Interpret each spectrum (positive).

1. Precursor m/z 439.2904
183.150: 100, 211.143: 77 C11H19N2O2+
229.154: 64 C11H21N2O3+, 326.206: 50 C16H28N3O4+
212.147: 13, 184.151: 12
324.234: 11, 439.287: 11 C22H39N4O5+ precursor
116.069: 9 C5H10NO2+, 327.212: 9
Call: C22H39N4O5+; most likely C22H38N4O5 as [M+H]+. No structure assigned. Likely class: Polypeptides. Observed at 254 s.
Ranked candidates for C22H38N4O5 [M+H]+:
- CC(C)CC(N)C(=O)N1CCCC1C(=O)N1CCCC1C(=O)NC(CC(C)C)C(=O)O 9%
- CCC(C)C(N)C(=O)N1CCCC1C(=O)N1CCCC1C(=O)NC(CC(C)C)C(=O)O (in silico) 7%
- CCC(C)C(NC(=O)C1CCCN1C(=O)C1CCCN1C(=O)C(N)CC(C)C)C(=O)O (in silico) 4%
- CCC(C)C(N)C(=O)N1CCCC1C(=O)N1CCCC1C(=O)NC(C(=O)O)C(C)CC (in silico) 4%
- not listed 76%

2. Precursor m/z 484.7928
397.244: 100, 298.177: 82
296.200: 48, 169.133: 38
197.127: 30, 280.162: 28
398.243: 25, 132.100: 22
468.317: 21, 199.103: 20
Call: No annotation. Observed at 323 s.

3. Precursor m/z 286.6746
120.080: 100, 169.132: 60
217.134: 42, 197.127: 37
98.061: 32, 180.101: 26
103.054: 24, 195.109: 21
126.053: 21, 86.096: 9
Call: By mass alone: 86.096 C5H12N+. Observed at 275 s.

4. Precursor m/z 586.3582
263.141: 100 C19H19O+, 211.141: 56
183.149: 30 C10H19N2O+, 264.141: 23
255.116: 23 C20H15+, 283.111: 21 C21H15O+
376.222: 18, 586.351: 16 C31H48N5O6+ precursor
324.227: 14, 155.148: 11
Call: Ion formula probably C31H48N5O6+. Observed at 306 s.
Ranked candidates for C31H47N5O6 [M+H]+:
- CC(C)CC(N)C(=O)N1CCCC1C(=O)NC(CC(C)C)C(=O)N1CCCC1C(=O)NC(Cc1ccccc1)C(=O)O 15%
- CCC(C)C(NC(=O)C1CCCN1C(=O)C(N)CC(C)C)C(=O)N1CCCC1C(=O)NC(Cc1ccccc1)C(=O)O (in silico) 5%
- not listed 80%

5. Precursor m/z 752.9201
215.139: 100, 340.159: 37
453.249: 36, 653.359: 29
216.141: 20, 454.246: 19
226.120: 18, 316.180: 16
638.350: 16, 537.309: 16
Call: Unknown. Observed at 274 s.

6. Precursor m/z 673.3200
473.274: 100, 474.277: 30
376.222: 17, 245.128: 8
475.280: 6, 217.133: 6 C13H17N2O+
360.191: 6, 279.171: 5
342.181: 4, 377.224: 4
Call: C30H46N6NaO10+; most likely C30H46N6O10 as [M+Na]+. No structure assigned. Another ion of the same compound would help confirm this. Observed at 292 s.

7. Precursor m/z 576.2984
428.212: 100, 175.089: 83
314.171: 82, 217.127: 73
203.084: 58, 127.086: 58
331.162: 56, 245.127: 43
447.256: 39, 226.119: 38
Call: Precursor loses C5H7NO3 to 447.256. Observed at 185 s.

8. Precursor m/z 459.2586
263.139: 100 C14H19N2O3+, 360.192: 56 C19H26N3O4+ (loss of C5H9NO)
126.054: 22 C6H8NO2+, 361.192: 20 C23H25N2O2+ (loss of CH10N2O3)
198.128: 19 C14H16N+, 169.132: 18 C9H17N2O+
229.152: 16 C11H21N2O3+, 197.131: 15 C15H17+
215.137: 15 C10H19N2O3+, 264.146: 12
Call: C24H35N4O5+; most likely C24H34N4O5 as [M+H]+. No structure assigned. A better scan would help confirm this. Observed at 227 s.

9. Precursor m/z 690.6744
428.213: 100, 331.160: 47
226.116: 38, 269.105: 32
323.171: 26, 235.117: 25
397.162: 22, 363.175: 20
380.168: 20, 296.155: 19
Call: Unknown. Observed at 251 s.

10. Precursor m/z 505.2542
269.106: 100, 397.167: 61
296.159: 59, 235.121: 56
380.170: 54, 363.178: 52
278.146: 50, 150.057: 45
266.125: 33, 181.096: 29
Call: No annotation. Observed at 217 s.

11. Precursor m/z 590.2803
590.278: 100 C26H41N5NaO9+ precursor, 344.180: 86
227.101: 49, 199.107: 42
477.194: 40, 229.116: 28
217.133: 24 C13H17N2O+, 350.201: 24
345.185: 15, 245.123: 14
Call: C26H41N5NaO9+; most likely C26H41N5O9 as [M+Na]+. No structure assigned. Another ion of the same compound would help confirm this. Observed at 238 s.

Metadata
Sample origin: Staphylococcus aureus
MS platform: impact
Sample: time: 3.5 h; medium: RPMI + 10% LB; strain: LAC; method: positive polarity, MS2
Data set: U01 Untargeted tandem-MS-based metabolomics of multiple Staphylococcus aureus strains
